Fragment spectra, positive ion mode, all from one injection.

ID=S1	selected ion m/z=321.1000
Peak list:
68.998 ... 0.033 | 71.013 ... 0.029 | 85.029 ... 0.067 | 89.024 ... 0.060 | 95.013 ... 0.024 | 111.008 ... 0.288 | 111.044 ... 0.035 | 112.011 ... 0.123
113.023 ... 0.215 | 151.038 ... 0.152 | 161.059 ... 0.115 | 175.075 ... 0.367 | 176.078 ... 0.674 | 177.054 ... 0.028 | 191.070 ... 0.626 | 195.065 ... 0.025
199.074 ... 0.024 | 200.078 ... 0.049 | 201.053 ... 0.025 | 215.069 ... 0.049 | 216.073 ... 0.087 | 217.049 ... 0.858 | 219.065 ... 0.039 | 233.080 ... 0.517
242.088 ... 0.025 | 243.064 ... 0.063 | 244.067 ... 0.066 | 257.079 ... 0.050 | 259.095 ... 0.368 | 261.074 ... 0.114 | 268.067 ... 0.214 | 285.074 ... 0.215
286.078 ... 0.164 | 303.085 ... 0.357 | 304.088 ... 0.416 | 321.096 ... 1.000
Small ions: 113.023 C5H5O3+, 111.008 C5H3O3+, 89.024 C3H5O3+, 85.029 C4H5O2+. Observed at 19.8 min.

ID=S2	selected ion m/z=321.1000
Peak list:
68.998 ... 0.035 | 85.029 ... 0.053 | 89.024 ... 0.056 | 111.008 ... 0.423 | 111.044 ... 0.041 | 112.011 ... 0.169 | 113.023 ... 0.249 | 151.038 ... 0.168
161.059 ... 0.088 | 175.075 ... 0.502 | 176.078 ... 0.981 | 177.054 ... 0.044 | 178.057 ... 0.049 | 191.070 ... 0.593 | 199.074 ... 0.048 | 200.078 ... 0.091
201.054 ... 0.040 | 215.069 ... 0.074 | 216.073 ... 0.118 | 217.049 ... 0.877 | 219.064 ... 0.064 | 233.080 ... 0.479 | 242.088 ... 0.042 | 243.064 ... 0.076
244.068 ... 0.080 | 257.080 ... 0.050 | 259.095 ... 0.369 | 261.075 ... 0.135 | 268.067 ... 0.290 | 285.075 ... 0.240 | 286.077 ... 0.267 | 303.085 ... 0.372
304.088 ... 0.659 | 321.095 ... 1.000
Small ions: 113.023 C5H5O3+, 111.008 C5H3O3+, 89.024 C3H5O3+, 85.029 C4H5O2+. Observed at 19.8 min.

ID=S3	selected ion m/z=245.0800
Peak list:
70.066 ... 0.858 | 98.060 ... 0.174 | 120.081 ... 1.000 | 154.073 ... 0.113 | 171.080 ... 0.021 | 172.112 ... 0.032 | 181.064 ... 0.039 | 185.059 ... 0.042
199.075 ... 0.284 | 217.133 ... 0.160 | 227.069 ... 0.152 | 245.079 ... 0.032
Precursor loses H2O to 227.069, CH2O2 to 199.075. Small ions: 98.060 C5H8NO+, 70.066 C4H8N+. Often a marker: 70.066 (proline immonium); isomers are possible. Tentative formulas, best first: C9H14ClN4O2+ (85% of fragment height); C8H14N4O3P+ (89% of fragment height). Observed at 19.8 min.

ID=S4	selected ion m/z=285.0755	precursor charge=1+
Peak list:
61.011 ... 0.061 | 86.097 ... 0.056 | 100.075 ... 0.038 | 116.071 ... 0.271 | 120.081 ... 0.040 | 122.988 ... 0.038 | 128.107 ... 0.755 | 144.101 ... 0.059
148.098 ... 0.037 | 195.081 ... 0.064 (C14H11O+ (C2H2O4 lost)) | 199.075 ... 0.347 (C13H11O2+ (C3H2O3 lost)) | 209.057 ... 0.050 | 223.075 ... 0.252 (C15H11O2+ (CH2O3 lost)) | 227.069 ... 1.000 (C14H11O3+ (C2H2O2 lost)) | 241.085 ... 0.397 (C15H13O3+ (CO2 lost)) | 246.131 ... 0.066
269.079 ... 0.091
Tentative composition C16H13O5+. Observed at 19.9 min.

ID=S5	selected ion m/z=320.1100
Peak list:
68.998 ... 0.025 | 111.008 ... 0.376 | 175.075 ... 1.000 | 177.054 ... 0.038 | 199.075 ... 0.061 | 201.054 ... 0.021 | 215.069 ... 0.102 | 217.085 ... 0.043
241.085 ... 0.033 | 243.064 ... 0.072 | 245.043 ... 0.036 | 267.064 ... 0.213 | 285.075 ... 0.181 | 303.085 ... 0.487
Small ions: 111.008 C5H3O3+. Tentative formulas, best first: C14H19NNaO6+ (78% of fragment height). Observed at 19.8 min.

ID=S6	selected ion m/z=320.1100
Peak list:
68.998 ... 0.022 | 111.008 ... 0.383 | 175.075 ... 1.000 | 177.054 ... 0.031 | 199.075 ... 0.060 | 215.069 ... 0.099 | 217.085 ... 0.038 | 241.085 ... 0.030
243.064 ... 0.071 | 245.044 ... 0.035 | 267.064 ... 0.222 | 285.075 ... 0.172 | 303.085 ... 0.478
Small ions: 111.008 C5H3O3+. Tentative formulas, best first: C14H19NNaO6+ (78% of fragment height). Observed at 19.8 min.

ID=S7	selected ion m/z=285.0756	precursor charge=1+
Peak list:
60.915 ... 0.029 | 61.011 ... 0.037 | 72.081 ... 0.031 | 86.096 ... 0.036 | 116.070 ... 0.249 | 128.107 ... 0.432 | 144.101 ... 0.128 | 195.080 ... 0.124 (C14H11O+ (C2H2O4 lost))
199.075 ... 0.455 (C13H11O2+ (C3H2O3 lost)) | 209.060 ... 0.037 | 223.075 ... 0.313 (C15H11O2+ (CH2O3 lost)) | 227.069 ... 1.000 (C14H11O3+ (C2H2O2 lost)) | 241.083 ... 0.300 | 269.080 ... 0.067 | 270.042 ... 0.047 | 278.984 ... 0.030
Tentative composition C16H13O5+. Observed at 19.8 min.

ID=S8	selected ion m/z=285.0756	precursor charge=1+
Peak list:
61.011 ... 0.070 | 100.076 ... 0.045 | 116.071 ... 0.230 | 128.107 ... 0.260 | 192.875 ... 0.032 | 195.080 ... 0.125 (C14H11O+ (C2H2O4 lost)) | 199.075 ... 0.382 (C13H11O2+ (C3H2O3 lost)) | 207.101 ... 0.055
209.059 ... 0.131 (C14H9O2+ (C2H4O3 lost)) | 223.075 ... 0.276 (C15H11O2+ (CH2O3 lost)) | 227.069 ... 1.000 (C14H11O3+ (C2H2O2 lost)) | 241.085 ... 0.378 (C15H13O3+ (CO2 lost)) | 245.080 ... 0.045 | 246.131 ... 0.065 | 250.055 ... 0.032 | 251.069 ... 0.044
269.080 ... 0.058
Tentative composition C16H13O5+. Observed at 19.8 min.

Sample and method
Organism: Streptomyces coelicolor
Acquired on: Diones UltiMate 3000
Preparation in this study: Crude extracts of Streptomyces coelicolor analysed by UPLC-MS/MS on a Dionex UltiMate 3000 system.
Title: Streptomyces data August 2019
